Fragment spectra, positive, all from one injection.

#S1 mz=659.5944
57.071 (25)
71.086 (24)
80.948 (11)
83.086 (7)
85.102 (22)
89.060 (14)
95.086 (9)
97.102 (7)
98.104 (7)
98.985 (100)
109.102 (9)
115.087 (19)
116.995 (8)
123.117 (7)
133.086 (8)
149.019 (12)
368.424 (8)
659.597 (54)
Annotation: Low-mass fragments fit 133.086 C6H13O3+, 115.087 C5H11N2O+, 109.102 C8H13+, 97.102 C7H13+, 95.086 C7H11+, 89.060 C4H9O2+, 85.102 C6H13+, 83.086 C6H11+. No confident formula. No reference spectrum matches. Elutes at 10.0 min.

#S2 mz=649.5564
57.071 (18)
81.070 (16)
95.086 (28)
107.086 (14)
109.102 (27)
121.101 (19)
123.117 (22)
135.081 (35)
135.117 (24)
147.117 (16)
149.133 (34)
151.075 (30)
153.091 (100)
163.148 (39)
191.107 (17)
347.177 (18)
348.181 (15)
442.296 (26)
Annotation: Low-mass fragments fit 163.148 C12H19+, 149.133 C11H17+, 147.117 C11H15+, 135.117 C10H15+, 135.081 C9H11O+, 121.101 C9H13+, 109.102 C8H13+, 107.086 C8H11+, 95.086 C7H11+, 81.070 C6H9+. Formula candidates: C44H73O3+ (score 0.45, explains 82%). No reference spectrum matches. Elutes at 10.0 min.

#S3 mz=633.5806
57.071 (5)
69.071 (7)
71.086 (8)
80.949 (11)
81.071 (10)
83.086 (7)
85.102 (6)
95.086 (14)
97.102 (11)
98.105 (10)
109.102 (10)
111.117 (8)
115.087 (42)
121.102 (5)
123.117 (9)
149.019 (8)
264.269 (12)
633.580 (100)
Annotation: Low-mass fragments fit 121.102 C9H13+, 115.087 C5H11N2O+, 111.117 C8H15+, 109.102 C8H13+, 97.102 C7H13+, 95.086 C7H11+, 85.102 C6H13+, 83.086 C6H11+, 81.071 C6H9+, 71.086 C5H11+, 69.071 C5H9+. No confident formula. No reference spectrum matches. Elutes at 10.0 min.

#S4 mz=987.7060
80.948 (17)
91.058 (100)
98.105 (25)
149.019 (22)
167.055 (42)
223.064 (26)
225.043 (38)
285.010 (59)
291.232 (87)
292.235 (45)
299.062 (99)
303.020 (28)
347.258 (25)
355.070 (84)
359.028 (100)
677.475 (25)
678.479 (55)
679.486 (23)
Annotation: Reads as siloxane background ion. Elutes at 10.1 min.

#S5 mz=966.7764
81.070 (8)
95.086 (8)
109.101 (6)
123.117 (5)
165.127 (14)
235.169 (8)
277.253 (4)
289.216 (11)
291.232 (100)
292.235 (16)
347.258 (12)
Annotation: Low-mass fragments fit 165.127 C11H17O+, 109.101 C8H13+, 95.086 C7H11+, 81.070 C6H9+. No confident formula. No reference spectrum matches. Elutes at 10.1 min.

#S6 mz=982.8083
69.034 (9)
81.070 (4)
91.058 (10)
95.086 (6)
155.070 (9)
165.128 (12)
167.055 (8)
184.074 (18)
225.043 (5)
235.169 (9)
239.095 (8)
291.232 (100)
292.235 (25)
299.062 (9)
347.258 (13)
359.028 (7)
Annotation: Low-mass fragments fit 165.128 C11H17O+, 95.086 C7H11+, 69.034 C4H5O+. No confident formula. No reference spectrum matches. Elutes at 10.2 min.

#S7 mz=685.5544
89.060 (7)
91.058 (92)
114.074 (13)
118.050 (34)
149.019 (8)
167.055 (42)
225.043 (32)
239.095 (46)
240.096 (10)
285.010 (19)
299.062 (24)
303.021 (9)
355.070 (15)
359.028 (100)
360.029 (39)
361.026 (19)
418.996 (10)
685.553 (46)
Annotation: Low-mass fragments fit 118.050 C4H8NO3+, 89.060 C4H9O2+. No confident formula. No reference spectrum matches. Elutes at 10.3 min.

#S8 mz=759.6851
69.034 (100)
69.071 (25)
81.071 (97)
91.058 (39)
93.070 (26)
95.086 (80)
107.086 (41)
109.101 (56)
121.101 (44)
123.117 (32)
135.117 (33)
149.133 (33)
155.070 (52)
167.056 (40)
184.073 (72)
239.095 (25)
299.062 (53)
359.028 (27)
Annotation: Low-mass fragments fit 155.070 C8H11O3+, 149.133 C11H17+, 135.117 C10H15+, 121.101 C9H13+, 109.101 C8H13+, 107.086 C8H11+, 95.086 C7H11+, 93.070 C7H9+, 81.071 C6H9+, 69.071 C5H9+, 69.034 C4H5O+. No confident formula. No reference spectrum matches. Elutes at 10.3 min.

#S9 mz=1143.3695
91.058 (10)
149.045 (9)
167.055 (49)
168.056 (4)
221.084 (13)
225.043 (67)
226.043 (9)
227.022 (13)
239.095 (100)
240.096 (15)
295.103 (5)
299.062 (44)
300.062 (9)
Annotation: Reads as siloxane background ion. Elutes at 10.3 min.

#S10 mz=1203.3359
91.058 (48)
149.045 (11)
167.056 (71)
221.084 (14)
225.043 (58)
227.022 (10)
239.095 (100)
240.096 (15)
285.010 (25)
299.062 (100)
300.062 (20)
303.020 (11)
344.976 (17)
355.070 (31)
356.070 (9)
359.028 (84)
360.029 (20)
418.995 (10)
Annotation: Reads as siloxane background ion. Elutes at 10.5 min.

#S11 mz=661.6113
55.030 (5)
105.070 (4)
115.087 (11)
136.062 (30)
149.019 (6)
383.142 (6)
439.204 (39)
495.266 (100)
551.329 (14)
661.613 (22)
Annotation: Low-mass fragments fit 136.062 C5H6N5+, 115.087 C5H11N2O+. Often a marker: 136.062 (protonated adenine); isomers are possible. No confident formula. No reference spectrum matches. Elutes at 10.5 min.

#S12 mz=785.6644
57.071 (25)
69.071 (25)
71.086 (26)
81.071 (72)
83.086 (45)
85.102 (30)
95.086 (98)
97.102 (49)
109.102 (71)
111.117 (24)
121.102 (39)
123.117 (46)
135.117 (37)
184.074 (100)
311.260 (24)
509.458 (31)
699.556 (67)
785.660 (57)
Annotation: Low-mass fragments fit 135.117 C10H15+, 121.102 C9H13+, 111.117 C8H15+, 109.102 C8H13+, 97.102 C7H13+, 95.086 C7H11+, 85.102 C6H13+, 83.086 C6H11+, 81.071 C6H9+, 71.086 C5H11+. No confident formula. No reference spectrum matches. Elutes at 10.5 min.

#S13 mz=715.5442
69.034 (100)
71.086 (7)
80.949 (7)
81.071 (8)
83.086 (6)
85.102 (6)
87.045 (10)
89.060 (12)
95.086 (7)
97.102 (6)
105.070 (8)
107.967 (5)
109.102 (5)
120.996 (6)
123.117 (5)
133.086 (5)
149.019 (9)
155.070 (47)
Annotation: Low-mass fragments fit 155.070 C8H11O3+, 133.086 C6H13O3+, 109.102 C8H13+, 105.070 C8H9+, 97.102 C7H13+, 95.086 C7H11+, 89.060 C4H9O2+, 87.045 C4H7O2+, 85.102 C6H13+, 83.086 C6H11+, 81.071 C6H9+, 71.086 C5H11+, 69.034 C4H5O+. No confident formula. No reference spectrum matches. Elutes at 10.6 min.

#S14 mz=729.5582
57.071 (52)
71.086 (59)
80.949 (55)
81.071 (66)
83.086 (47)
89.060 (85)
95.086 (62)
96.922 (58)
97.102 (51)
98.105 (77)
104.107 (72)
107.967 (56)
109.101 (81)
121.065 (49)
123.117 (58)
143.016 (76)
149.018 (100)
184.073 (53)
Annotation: Low-mass fragments fit 121.065 C8H9O+, 109.101 C8H13+, 104.107 C5H14NO+, 97.102 C7H13+, 95.086 C7H11+, 89.060 C4H9O2+, 83.086 C6H11+, 81.071 C6H9+, 71.086 C5H11+. Often a marker: 104.107 (choline), 89.060 (polyethylene glycol unit); isomers are possible. No confident formula. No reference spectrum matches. Elutes at 10.6 min.

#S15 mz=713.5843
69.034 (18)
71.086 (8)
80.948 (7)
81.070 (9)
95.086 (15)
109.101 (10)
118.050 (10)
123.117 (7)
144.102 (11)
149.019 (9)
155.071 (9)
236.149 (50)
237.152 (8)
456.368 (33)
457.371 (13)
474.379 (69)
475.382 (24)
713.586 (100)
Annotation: Low-mass fragments fit 155.071 C8H11O3+, 118.050 C4H8NO3+, 109.101 C8H13+, 95.086 C7H11+, 81.070 C6H9+, 69.034 C4H5O+. No confident formula. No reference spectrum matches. Elutes at 10.6 min.

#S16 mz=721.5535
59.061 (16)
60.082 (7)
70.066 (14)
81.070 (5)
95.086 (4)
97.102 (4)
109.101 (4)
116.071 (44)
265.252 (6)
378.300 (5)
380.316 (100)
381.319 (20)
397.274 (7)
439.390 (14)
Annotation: Low-mass fragments fit 116.071 C5H10NO2+, 70.066 C4H8N+. No confident formula. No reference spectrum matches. Elutes at 10.7 min.

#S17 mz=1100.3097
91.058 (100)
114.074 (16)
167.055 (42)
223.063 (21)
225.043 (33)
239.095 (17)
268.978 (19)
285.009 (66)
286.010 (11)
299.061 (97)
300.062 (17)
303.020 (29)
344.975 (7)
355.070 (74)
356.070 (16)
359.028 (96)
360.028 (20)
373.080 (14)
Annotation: Reads as siloxane background ion. Elutes at 10.7 min.

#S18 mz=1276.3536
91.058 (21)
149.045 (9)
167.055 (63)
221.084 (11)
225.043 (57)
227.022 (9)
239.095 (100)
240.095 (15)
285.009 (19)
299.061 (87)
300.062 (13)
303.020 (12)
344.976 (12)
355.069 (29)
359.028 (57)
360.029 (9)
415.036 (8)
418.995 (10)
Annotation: Reads as siloxane background ion. Elutes at 10.8 min.

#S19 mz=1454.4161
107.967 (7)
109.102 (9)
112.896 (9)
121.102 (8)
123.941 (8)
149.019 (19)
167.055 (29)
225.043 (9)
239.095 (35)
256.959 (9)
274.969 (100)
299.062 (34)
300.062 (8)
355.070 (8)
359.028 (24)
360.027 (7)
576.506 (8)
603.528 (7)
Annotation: Likely salt cluster ion: CH12N2O48S10Na12K+. Elutes at 10.9 min.

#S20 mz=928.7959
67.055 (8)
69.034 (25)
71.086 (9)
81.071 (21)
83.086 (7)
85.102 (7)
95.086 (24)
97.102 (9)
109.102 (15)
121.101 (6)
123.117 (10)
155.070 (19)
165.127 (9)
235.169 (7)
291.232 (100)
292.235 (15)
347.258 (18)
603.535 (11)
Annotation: Low-mass fragments fit 165.127 C11H17O+, 155.070 C8H11O3+, 121.101 C9H13+, 109.102 C8H13+, 97.102 C7H13+, 95.086 C7H11+, 85.102 C6H13+, 83.086 C6H11+, 81.071 C6H9+, 71.086 C5H11+, 69.034 C4H5O+. No confident formula. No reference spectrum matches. Elutes at 11.0 min.

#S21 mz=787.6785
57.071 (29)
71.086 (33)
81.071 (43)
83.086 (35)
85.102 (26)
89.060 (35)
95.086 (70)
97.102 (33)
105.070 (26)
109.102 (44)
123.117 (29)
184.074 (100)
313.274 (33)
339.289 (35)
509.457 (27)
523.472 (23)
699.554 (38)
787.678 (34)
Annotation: Low-mass fragments fit 109.102 C8H13+, 105.070 C8H9+, 97.102 C7H13+, 95.086 C7H11+, 89.060 C4H9O2+, 85.102 C6H13+, 83.086 C6H11+, 81.071 C6H9+, 71.086 C5H11+. Often a marker: 89.060 (polyethylene glycol unit); isomers are possible. No confident formula. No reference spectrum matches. Elutes at 11.0 min.

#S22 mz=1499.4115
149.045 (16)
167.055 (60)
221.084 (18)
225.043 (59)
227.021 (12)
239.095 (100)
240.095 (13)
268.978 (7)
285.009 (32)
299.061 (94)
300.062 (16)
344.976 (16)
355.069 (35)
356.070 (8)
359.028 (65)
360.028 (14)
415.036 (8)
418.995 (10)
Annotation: Reads as siloxane background ion. Elutes at 11.1 min.

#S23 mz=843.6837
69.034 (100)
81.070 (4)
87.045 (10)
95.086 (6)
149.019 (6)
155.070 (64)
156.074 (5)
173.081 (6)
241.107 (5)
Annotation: Best ion formula, uncertain: C51H96KO6+. Elutes at 11.2 min.
Assigned peaks: 241.107 C12H17O5+ | 173.081 C8H13O4+ | 155.070 C8H11O3+ | 95.086 C7H11+ | 87.045 C4H7O2+ | 81.070 C6H9+ | 69.034 C4H5O+

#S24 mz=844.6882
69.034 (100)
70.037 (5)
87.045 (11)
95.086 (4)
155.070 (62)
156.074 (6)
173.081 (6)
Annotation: Low-mass fragments fit 155.070 C8H11O3+, 87.045 C4H7O2+, 69.034 C4H5O+. No confident formula. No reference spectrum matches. Elutes at 11.2 min.

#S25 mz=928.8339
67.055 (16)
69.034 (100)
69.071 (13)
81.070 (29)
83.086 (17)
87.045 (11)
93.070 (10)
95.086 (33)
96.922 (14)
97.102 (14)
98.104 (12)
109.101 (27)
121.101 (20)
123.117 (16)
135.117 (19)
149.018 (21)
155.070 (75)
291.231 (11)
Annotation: Best ion formula, uncertain: C59H110NO6+. Elutes at 11.2 min.
Assigned peaks: 155.070 C8H11O3+ | 135.117 C10H15+ | 121.101 C9H13+ | 109.101 C8H13+ | 97.102 C7H13+ | 95.086 C7H11+ | 93.070 C7H9+ | 87.045 C4H7O2+ | 83.086 C6H11+ | 81.070 C6H9+ | 69.071 C5H9+ | 69.034 C4H5O+ | 67.055 C5H7+

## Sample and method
Sample origin: Mus musculus
MS platform: Q Exactive Plus
Treatment: acetamiprid
Material: cells
Strain: Neuro-2a
Project: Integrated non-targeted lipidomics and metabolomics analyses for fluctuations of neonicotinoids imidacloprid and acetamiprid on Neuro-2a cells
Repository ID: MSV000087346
